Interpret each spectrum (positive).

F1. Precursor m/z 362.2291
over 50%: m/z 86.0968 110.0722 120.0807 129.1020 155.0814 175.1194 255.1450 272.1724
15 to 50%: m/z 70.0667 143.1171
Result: By mass alone: 155.0814 C7H11N2O2+, 86.0968 C5H12N+. Often a marker: 86.0968 (leucine or isoleucine immonium); isomers are possible. Formula: undetermined. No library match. RT = 3.4 min

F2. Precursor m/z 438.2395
over 50%: m/z 147.0439 [C9H7O2+] 204.1019 [C12H14NO2+]
15 to 50%: m/z 86.0971 [C5H12N+] 120.0810 129.1017 215.1392 [C10H19N2O3+] 275.1758 [C16H23N2O2+] 292.2019 [C16H26N3O2+]
4 to 15%: m/z 173.0917 [C7H13N2O3+] 227.1030 [C10H15N2O4+]
Result: Tentatively Dicoumaroyl Spermidine, O=C(C=Cc1ccc(O)cc1)NCCCCNCCCNC(=O)C=Cc1ccc(O)cc1 (C25H31N3O4, [M+H]+). Estimated probability 0.57. RT = 3.4 min.
Candidates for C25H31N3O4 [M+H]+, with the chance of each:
Dicoumaroyl Spermidine, O=C(C=Cc1ccc(O)cc1)NCCCCNCCCNC(=O)C=Cc1ccc(O)cc1 (0.57)
O=C1CC(c2ccc(O)cc2)NCCCN(C(=O)C=Cc2ccc(O)cc2)CCCCN1 (0.14)
other (0.29)

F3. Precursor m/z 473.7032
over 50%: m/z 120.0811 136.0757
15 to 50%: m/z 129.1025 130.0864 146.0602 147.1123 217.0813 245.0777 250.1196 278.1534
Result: By mass alone: 147.1123 C6H15N2O2+, 136.0757 C8H10NO+, 130.0864 C6H12NO2+. Often a marker: 136.0757 (tyrosine immonium); isomers are possible. Formula: undetermined. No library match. RT = 3.4 min

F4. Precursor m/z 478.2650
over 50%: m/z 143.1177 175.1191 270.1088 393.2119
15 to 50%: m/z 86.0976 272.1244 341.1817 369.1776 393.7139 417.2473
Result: By mass alone: 143.1177 C7H15N2O+. Formula: undetermined. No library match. RT = 3.4 min

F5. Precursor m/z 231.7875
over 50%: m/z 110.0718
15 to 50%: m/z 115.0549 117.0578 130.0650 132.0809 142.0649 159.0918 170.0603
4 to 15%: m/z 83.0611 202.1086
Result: Formula: undetermined. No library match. RT = 3.4 min

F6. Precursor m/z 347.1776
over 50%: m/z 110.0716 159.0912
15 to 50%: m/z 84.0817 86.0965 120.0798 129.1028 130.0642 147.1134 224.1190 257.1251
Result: By mass alone: 159.0912 C10H11N2+, 86.0965 C5H12N+. Often a marker: 159.0912 (tryptophan immonium), 86.0965 (leucine or isoleucine immonium); isomers are possible. Formula: undetermined. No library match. RT = 3.4 min

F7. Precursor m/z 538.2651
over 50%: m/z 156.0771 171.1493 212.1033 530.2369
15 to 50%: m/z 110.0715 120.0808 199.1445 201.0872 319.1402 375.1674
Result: By mass alone: 171.1493 C9H19N2O+, 110.0715 C5H8N3+. Often a marker: 110.0715 (histidine immonium); isomers are possible. Formula: undetermined. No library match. RT = 3.5 min

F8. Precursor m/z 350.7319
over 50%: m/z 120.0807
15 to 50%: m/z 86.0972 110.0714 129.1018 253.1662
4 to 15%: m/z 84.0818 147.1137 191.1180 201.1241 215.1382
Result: By mass alone: 110.0714 C5H8N3+. Often a marker: 110.0714 (histidine immonium); isomers are possible. Formula: undetermined. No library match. RT = 3.5 min

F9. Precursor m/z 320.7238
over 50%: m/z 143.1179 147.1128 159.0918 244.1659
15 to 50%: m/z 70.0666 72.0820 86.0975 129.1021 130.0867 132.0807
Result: Formula: undetermined. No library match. RT = 3.5 min

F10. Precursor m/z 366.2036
over 50%: m/z 173.1287 [C8H17N2O2+]
15 to 50%: m/z 86.0973 [C5H12N+] 110.0710 [C5H8N3+] 120.0811 129.1032 132.0807 [C9H10N+] 147.1125 [C6H15N2O2+] 159.0918 [C10H11N2+] 170.0605 [C11H8NO+] 201.1242 [C9H17N2O3+]
Result: Tentatively Leu-Phe-Ser, CC(C)CC(N)C(=O)NC(Cc1ccccc1)C(=O)NC(CO)C(=O)O or a related isomer (C18H27N3O5, [M+H]+). Estimated probability 0.52. RT = 3.5 min

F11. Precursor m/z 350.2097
over 50%: m/z 120.0808 253.1652
15 to 50%: m/z 70.0665 86.0971 [C5H12N+] 110.0713 [C5H8N3+] 129.1025 185.1032 188.0701 [C11H10NO2+] 270.1929
4 to 15%: m/z 211.1499
Result: Best ion formula, uncertain: C18H28N3O4+. A better scan would help confirm this. Estimated probability 0.56. RT = 3.5 min

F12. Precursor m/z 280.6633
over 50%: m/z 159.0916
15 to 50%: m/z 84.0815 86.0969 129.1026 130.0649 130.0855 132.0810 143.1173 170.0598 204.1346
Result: Formula: undetermined. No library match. RT = 3.5 min

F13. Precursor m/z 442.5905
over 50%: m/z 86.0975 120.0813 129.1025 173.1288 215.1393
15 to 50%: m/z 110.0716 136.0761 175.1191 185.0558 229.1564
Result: By mass alone: 173.1288 C8H17N2O2+, 136.0761 C8H10NO+. Often a marker: 136.0761 (tyrosine immonium); isomers are possible. Formula: undetermined. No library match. RT = 3.5 min

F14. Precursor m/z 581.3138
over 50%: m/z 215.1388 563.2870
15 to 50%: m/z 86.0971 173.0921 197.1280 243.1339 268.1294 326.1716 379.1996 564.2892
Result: By mass alone: 173.0921 C7H13N2O3+, 86.0971 C5H12N+. Often a marker: 86.0971 (leucine or isoleucine immonium); isomers are possible. Formula: undetermined. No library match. RT = 3.5 min

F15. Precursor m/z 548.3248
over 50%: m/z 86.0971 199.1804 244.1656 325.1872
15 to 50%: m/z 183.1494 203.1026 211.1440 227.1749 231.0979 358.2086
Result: Best ion formula, uncertain: C27H50NO8S+. This spectrum alone may not be enough to confirm it. Some main peaks are unassigned, so the spectrum may be mixed. RT = 3.5 min

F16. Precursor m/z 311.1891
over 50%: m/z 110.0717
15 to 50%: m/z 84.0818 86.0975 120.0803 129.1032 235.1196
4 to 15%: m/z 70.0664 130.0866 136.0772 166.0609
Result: Formula: undetermined. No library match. RT = 3.6 min

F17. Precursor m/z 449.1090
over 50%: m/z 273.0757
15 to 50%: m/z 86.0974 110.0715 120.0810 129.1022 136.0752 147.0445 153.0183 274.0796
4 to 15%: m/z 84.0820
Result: Losses from the precursor: C6H8O6 to 273.0757. Formula: undetermined. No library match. RT = 3.6 min

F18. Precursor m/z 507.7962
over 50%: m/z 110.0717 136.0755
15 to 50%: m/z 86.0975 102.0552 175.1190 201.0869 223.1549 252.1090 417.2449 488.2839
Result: By mass alone: 136.0755 C8H10NO+, 102.0552 C4H8NO2+. Often a marker: 136.0755 (tyrosine immonium); isomers are possible. Formula: undetermined. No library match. RT = 3.6 min

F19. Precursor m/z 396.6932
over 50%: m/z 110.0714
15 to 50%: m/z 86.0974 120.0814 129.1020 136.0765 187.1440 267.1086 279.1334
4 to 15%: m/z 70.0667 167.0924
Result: By mass alone: 110.0714 C5H8N3+. Often a marker: 110.0714 (histidine immonium); isomers are possible. Formula: undetermined. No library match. RT = 3.6 min

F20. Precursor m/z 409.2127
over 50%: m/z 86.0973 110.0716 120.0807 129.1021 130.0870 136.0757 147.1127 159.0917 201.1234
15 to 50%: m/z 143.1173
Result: By mass alone: 159.0917 C10H11N2+, 147.1127 C6H15N2O2+, 136.0757 C8H10NO+. Often a marker: 159.0917 (tryptophan immonium), 136.0757 (tyrosine immonium); isomers are possible. Formula: undetermined. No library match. RT = 3.6 min

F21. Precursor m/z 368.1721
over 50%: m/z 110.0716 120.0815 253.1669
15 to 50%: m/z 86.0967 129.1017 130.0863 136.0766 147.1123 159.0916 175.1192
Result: By mass alone: 159.0916 C10H11N2+, 147.1123 C6H15N2O2+, 130.0863 C6H12NO2+, 86.0967 C5H12N+. Often a marker: 159.0916 (tryptophan immonium), 86.0967 (leucine or isoleucine immonium); isomers are possible. Formula: undetermined. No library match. RT = 3.6 min

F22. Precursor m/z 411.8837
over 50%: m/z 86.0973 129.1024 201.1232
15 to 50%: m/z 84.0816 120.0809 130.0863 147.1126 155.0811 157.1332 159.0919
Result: By mass alone: 159.0919 C10H11N2+, 147.1126 C6H15N2O2+, 130.0863 C6H12NO2+. Often a marker: 159.0919 (tryptophan immonium); isomers are possible. Formula: undetermined. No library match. RT = 3.6 min

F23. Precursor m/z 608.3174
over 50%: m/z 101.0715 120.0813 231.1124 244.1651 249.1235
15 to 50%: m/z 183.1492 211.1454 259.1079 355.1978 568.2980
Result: By mass alone: 101.0715 C4H9N2O+. Formula: undetermined. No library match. RT = 3.6 min

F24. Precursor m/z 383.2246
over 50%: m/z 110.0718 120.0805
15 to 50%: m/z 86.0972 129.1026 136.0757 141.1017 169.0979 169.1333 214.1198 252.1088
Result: By mass alone: 136.0757 C8H10NO+. Often a marker: 136.0757 (tyrosine immonium); isomers are possible. Formula: undetermined. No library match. RT = 3.6 min

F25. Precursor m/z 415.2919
over 50%: m/z 86.0973 [C5H12N+] 116.0710 [C5H10NO2+] 175.1194 [C6H15N4O2+] 215.1396 [C10H19N2O3+] 401.2878
15 to 50%: m/z 129.1025 171.0763 [C7H11N2O3+] 199.1812 [C11H23N2O+] 243.1341 [C11H19N2O4+] 271.1779
Result: Ion C20H39N4O5+, likely [M+H]+ of C20H38N4O5; structure open. A better scan would help confirm this. Estimated probability 0.90. RT = 3.6 min

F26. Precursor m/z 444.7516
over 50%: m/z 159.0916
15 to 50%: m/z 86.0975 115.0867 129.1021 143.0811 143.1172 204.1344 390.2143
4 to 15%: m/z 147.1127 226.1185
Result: By mass alone: 159.0916 C10H11N2+, 147.1127 C6H15N2O2+, 143.0811 C6H11N2O2+, 115.0867 C5H11N2O+. Often a marker: 159.0916 (tryptophan immonium); isomers are possible. Formula: undetermined. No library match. RT = 3.6 min

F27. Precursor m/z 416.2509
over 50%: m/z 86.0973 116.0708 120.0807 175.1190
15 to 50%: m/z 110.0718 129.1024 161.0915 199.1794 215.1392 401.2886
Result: By mass alone: 161.0915 C6H13N2O3+, 116.0708 C5H10NO2+. Formula: undetermined. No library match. RT = 3.7 min

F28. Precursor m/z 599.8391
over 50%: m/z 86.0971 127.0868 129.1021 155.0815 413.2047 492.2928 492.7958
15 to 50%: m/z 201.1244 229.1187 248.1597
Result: By mass alone: 155.0815 C7H11N2O2+, 127.0868 C6H11N2O+, 86.0971 C5H12N+. Often a marker: 86.0971 (leucine or isoleucine immonium); isomers are possible. Formula: undetermined. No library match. RT = 3.7 min

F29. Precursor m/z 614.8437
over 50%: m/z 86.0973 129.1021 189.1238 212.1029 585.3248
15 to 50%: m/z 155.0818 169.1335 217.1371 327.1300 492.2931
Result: By mass alone: 169.1335 C9H17N2O+, 155.0818 C7H11N2O2+. Formula: undetermined. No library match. RT = 3.7 min

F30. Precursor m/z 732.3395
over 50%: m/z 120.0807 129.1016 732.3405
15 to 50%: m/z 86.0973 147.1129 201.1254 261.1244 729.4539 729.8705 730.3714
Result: By mass alone: 147.1129 C6H15N2O2+. Formula: undetermined. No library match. RT = 3.7 min

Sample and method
Sample origin: Mus musculus
Mass spectrometer: impact
Sample: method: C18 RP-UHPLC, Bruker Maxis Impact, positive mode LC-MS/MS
Keywords: GNPS, Metabolomics, mus musculus
Accession: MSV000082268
